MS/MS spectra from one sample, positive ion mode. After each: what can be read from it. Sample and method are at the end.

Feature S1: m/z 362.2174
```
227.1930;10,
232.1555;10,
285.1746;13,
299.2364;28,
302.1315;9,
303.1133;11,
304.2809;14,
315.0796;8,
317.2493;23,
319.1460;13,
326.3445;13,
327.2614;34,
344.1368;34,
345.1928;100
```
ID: Mass differences fit NH3 to 345.1928. Formula: undetermined. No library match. It comes off at 1.0 min.

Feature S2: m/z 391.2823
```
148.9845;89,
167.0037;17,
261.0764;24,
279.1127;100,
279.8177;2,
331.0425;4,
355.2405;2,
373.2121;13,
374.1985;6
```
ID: Ion formula probably C24H39O4+. A better scan would help confirm this. Much of the strong signal is not assigned to this ion. It comes off at 1.2 min.

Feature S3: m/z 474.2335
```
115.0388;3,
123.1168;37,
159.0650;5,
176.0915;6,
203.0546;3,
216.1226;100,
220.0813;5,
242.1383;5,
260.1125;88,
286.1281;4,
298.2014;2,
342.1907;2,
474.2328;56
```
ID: Ion formula probably C22H36NO10+. It comes off at 2.9 min.
Assigned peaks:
123.1168: C9H15+
159.0650: C7H11O4+
176.0915: C7H14NO4+
216.1226: C10H18NO4+
220.0813: C8H14NO6+
242.1383: C12H20NO4+
260.1125: C11H18NO6+
474.2328: C22H36NO10+ precursor

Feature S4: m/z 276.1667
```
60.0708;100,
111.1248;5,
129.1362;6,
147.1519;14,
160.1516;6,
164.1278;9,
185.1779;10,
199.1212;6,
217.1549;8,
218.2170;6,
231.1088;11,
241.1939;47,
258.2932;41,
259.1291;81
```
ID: Mass differences fit C2H7N to 231.1088. Formula: undetermined. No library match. It comes off at 3.3 min.

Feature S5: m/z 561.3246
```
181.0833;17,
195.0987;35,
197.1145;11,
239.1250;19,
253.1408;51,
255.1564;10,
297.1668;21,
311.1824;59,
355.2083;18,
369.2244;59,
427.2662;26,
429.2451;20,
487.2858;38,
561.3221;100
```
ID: Ion formula probably C26H50NaO11+. It comes off at 5.5 min.
Assigned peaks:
181.0833: C8H14NaO3+
195.0987: C9H16NaO3+
197.1145: C9H18NaO3+
239.1250: C11H20NaO4+
253.1408: C12H22NaO4+
255.1564: C12H24NaO4+
297.1668: C14H26NaO5+
311.1824: C15H28NaO5+
355.2083: C17H32NaO6+
369.2244: C18H34NaO6+
429.2451: C20H38NaO8+
487.2858: C23H44NaO9+ loss of C3H6O2
561.3221: C26H50NaO11+ precursor

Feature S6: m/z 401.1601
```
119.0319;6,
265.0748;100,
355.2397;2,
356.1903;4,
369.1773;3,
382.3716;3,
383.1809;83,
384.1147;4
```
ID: [M+H]+ of C23H20N4O3; best candidate, uncertain: CCCOc1ccc(C2C3=C(Nc4nc(N)[nH]c(=O)c42)c2ccccc2C3=O)cc1. It comes off at 6.4 min.
Structure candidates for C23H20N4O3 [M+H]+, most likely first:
0.66 CCCOc1ccc(C2C3=C(Nc4nc(N)[nH]c(=O)c42)c2ccccc2C3=O)cc1
0.34 something else

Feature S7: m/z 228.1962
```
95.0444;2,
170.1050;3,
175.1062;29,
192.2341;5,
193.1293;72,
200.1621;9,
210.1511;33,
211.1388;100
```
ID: Composition C13H26NO2+; not identified further. A better scan would help confirm this. Much of the strong signal is not assigned to this ion. It comes off at 6.7 min.

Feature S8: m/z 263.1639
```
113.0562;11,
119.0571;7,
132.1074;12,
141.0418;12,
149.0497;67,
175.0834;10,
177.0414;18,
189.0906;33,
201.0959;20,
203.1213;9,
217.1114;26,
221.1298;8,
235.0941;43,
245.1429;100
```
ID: Composition C16H23O3+; not identified further. A better scan would help confirm this. Much of the strong signal is not assigned to this ion. It comes off at 7.1 min.

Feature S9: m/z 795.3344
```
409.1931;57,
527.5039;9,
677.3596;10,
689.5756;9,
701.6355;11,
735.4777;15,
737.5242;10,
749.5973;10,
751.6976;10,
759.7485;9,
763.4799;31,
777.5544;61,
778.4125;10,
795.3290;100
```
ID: Ion formula probably C44H52NaO12+. Another ion of the same compound would help confirm this. It comes off at 7.1 min.

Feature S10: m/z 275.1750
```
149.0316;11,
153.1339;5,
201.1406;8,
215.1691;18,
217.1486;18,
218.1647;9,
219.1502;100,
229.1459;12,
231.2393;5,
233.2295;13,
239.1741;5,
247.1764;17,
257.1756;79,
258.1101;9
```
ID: Ion formula probably C16H23N2O2+. It comes off at 7.5 min.

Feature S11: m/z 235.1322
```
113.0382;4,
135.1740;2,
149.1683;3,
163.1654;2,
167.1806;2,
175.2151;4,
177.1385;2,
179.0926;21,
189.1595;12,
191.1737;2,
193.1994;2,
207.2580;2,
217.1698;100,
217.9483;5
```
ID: Composition C14H19O3+; not identified further. A better scan would help confirm this. Much of the strong signal is not assigned to this ion. It comes off at 8.6 min.

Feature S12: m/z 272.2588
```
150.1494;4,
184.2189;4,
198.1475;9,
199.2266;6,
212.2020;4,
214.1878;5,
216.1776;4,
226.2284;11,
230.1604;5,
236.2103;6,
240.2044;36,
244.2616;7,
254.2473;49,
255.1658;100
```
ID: Ion formula probably C16H34NO2+. It comes off at 9.7 min.

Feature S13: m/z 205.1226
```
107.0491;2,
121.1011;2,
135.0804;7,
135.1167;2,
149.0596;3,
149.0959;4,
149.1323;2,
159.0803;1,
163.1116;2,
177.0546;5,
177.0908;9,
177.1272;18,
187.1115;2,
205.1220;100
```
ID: C13H17O2+; most likely C13H16O2 as [M+H]+. No structure assigned. It comes off at 9.7 min.
Assigned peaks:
107.0491: C7H7O+ loss of C6H10O
121.1011: C9H13+ loss of C4H4O2
135.0804: C9H11O+ loss of C4H6O
135.1167: C10H15+ loss of C3H2O2
149.0596: C9H9O2+ loss of C4H8
149.0959: C10H13O+ loss of C3H4O
149.1323: C11H17+ loss of C2O2
159.0803: C11H11O+ loss of C2H6O
163.1116: C11H15O+ loss of C2H2O
177.0908: C11H13O2+ loss of C2H4
177.1272: C12H17O+ loss of CO
187.1115: C13H15O+ loss of H2O
205.1220: C13H17O2+ precursor

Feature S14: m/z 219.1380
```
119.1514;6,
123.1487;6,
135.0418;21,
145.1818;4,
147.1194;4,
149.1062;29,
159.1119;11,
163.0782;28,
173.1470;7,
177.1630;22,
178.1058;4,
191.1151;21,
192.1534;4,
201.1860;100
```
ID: Ion formula probably C14H19O2+. A better scan would help confirm this. Much of the strong signal is not assigned to this ion. It comes off at 9.8 min.

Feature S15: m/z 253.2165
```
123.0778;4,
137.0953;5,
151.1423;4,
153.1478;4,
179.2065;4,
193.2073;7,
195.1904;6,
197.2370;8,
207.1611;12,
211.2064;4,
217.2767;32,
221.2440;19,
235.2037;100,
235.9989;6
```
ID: C16H29O2+; most likely C16H28O2 as [M+H]+. No structure assigned. It comes off at 10.1 min.

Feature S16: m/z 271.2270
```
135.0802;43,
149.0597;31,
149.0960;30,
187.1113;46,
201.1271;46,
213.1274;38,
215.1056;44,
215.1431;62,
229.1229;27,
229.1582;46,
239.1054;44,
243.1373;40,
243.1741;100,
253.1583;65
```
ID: Ion formula probably C16H31O3+. A better scan would help confirm this. It comes off at 10.2 min.

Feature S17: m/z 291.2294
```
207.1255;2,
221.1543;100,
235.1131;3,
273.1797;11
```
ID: Ranked ion formulas (unconfirmed): C19H31O2+, score 0.30. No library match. It comes off at 10.7 min.

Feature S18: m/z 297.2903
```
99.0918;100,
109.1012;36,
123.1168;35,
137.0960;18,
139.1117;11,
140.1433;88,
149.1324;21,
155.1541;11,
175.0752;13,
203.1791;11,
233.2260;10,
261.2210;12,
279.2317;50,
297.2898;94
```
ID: C18H37N2O+; most likely C18H36N2O as [M+H]+. No structure assigned. It comes off at 10.8 min.
Structure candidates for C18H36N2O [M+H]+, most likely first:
0.16 N-(2,2,6,6-tetramethylpiperidin-4-yl)nonanamide, CCCCCCCCC(=O)NC1CC(C)(C)NC(C)(C)C1
0.14 CC1(C)CC(OC2CC(C)(C)NC(C)(C)C2)CC(C)(C)N1
0.10 CC1(C)CCCC(C)(C)N1N1C(C)(C)CC(O)CC1(C)C
0.60 something else
Assigned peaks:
99.0918: C5H11N2+
109.1012: C8H13+
123.1168: C9H15+
137.0960: C9H13O+
139.1117: C9H15O+
140.1433: C9H18N+
149.1324: C11H17+
155.1541: C9H19N2+
233.2260: C17H29+ loss of CH8N2O
297.2898: C18H37N2O+ precursor

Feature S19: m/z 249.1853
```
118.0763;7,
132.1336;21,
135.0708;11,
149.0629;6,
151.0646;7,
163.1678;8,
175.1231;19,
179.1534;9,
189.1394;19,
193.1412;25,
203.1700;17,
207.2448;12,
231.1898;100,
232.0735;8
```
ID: Composition C16H25O2+; not identified further. A better scan would help confirm this. Much of the strong signal is not assigned to this ion. It comes off at 11.3 min.

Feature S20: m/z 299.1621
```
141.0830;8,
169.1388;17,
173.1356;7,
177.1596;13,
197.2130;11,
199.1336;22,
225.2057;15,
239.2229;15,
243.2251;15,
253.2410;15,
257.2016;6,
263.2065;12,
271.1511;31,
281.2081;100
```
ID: Ion formula probably C17H24NaO3+. Another ion of the same compound would help confirm this. It comes off at 12.2 min.

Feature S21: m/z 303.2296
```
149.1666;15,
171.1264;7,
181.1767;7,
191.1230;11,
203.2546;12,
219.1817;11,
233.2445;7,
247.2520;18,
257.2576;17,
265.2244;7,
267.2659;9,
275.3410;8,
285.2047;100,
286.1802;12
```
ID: Composition C18H32NaO2+; not identified further. Another ion of the same compound would help confirm this. It comes off at 12.5 min.

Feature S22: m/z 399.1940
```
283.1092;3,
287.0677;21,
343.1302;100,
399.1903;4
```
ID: Mass differences fit C4H8 to 343.1302. Ranked ion formulas (unconfirmed): C20H32O6P+, score 0.14. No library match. It comes off at 12.6 min.

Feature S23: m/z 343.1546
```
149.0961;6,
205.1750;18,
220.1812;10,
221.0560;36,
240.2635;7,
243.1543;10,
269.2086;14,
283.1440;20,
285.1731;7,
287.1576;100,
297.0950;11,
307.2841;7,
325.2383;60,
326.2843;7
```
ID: Ion formula probably C20H23O5+. Much of the strong signal is not assigned to this ion. It comes off at 12.6 min.

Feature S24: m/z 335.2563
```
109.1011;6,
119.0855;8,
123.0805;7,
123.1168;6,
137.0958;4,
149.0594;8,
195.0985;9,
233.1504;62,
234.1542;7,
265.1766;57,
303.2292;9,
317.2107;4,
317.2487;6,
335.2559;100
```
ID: Mass differences fit CH4O to 303.2292. Low-mass fragments fit 123.1168 C9H15+, 119.0855 C9H11+, 109.1011 C8H13+. Formula: undetermined. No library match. It comes off at 12.9 min.

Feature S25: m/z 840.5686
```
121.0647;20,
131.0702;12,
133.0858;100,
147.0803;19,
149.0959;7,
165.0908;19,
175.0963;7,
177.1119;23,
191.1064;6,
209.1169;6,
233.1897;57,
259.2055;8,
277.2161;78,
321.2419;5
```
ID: [M+NH4]+ of C42H78O15; a weak lead is Triton X-100.14, CC(C)(C)CC(C)(C)c1ccc(OCCOCCOCCOCCOCCOCCOCCOCCOCCOCCOCCOCCOCCOCCO)cc1 or something close to it. It comes off at 13.1 min.
Structure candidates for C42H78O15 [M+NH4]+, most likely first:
0.27 Triton X-100.14, CC(C)(C)CC(C)(C)c1ccc(OCCOCCOCCOCCOCCOCCOCCOCCOCCOCCOCCOCCOCCOCCO)cc1
0.15 CCCCCCCCc1ccc(OCCOCCOCCOCCOCCOCCOCCOCCOCCOCCOCCOCCOCCOCCO)cc1
0.58 something else
Assigned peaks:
121.0647: C8H9O+
131.0702: C6H11O3+
133.0858: C6H13O3+
147.0803: C10H11O+
149.0959: C10H13O+
165.0908: C10H13O2+
175.0963: C8H15O4+
177.1119: C8H17O4+
191.1064: C12H15O2+
209.1169: C12H17O3+
233.1897: C16H25O+
259.2055: C18H27O+
277.2161: C18H29O2+
321.2419: C20H33O3+

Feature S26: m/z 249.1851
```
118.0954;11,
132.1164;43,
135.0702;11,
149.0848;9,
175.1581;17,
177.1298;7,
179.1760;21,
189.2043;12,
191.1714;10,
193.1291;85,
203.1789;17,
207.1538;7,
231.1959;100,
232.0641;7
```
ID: Composition C16H25O2+; not identified further. A better scan would help confirm this. Much of the strong signal is not assigned to this ion. It comes off at 13.2 min.

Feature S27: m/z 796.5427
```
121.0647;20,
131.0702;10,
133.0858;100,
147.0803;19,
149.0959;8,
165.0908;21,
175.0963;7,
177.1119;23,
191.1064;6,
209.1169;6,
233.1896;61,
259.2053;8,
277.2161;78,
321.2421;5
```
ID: [M+NH4]+ of C40H74O14; a weak lead is Triton X-100.13, CC(C)(C)CC(C)(C)c1ccc(OCCOCCOCCOCCOCCOCCOCCOCCOCCOCCOCCOCCOCCO)cc1 or something close to it. It comes off at 13.2 min.
Structure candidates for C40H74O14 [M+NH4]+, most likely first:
0.28 Triton X-100.13, CC(C)(C)CC(C)(C)c1ccc(OCCOCCOCCOCCOCCOCCOCCOCCOCCOCCOCCOCCOCCO)cc1
0.13 CCCCCCCCc1ccc(OCCOCCOCCOCCOCCOCCOCCOCCOCCOCCOCCOCCOCCO)cc1
0.59 something else
Assigned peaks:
121.0647: C8H9O+
131.0702: C6H11O3+
133.0858: C6H13O3+
147.0803: C10H11O+
149.0959: C10H13O+
165.0908: C10H13O2+
175.0963: C8H15O4+
177.1119: C8H17O4+
191.1064: C12H15O2+
209.1169: C12H17O3+
233.1896: C16H25O+
259.2053: C18H27O+
277.2161: C18H29O2+
321.2421: C20H33O3+

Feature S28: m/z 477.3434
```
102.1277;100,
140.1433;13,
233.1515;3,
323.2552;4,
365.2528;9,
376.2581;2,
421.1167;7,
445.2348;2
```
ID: Low-mass fragments fit 140.1433 C9H18N+, 102.1277 C6H16N+. Formula: undetermined. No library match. It comes off at 13.7 min.

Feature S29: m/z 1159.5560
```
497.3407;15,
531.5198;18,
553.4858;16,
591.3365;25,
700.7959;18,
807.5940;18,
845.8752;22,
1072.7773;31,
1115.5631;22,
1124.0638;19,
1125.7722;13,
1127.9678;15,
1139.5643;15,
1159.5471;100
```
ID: Ion formula probably C72H80NaO12+. Another ion of the same compound would help confirm this. Much of the strong signal is not assigned to this ion. It comes off at 13.9 min.

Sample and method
Sample origin: Homo sapiens
Instrument: LTQ Orbitrap Velos
Study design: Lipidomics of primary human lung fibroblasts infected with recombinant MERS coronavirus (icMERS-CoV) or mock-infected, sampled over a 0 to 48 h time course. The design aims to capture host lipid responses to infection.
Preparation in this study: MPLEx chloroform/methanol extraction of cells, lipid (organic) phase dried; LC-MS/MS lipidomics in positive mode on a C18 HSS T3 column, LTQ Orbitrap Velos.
Sample metadata: time: 36 h; treatment: mock infection (control); material: primary lung fibroblasts; method: lipidomics LC-MS/MS, HSST3 column, positive mode
Project: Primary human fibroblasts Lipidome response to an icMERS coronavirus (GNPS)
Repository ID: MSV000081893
